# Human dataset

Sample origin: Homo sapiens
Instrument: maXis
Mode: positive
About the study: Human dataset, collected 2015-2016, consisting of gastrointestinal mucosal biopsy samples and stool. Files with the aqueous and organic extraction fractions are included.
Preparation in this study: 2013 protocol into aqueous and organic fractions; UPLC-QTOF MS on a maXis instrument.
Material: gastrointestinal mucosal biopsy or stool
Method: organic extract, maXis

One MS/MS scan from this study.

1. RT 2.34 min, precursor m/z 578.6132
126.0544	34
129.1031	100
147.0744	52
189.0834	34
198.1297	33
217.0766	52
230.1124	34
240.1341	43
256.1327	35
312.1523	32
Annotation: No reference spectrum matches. No confident formula. By mass alone: 147.0744 C5H11N2O3+, 129.1031 C6H13N2O+.
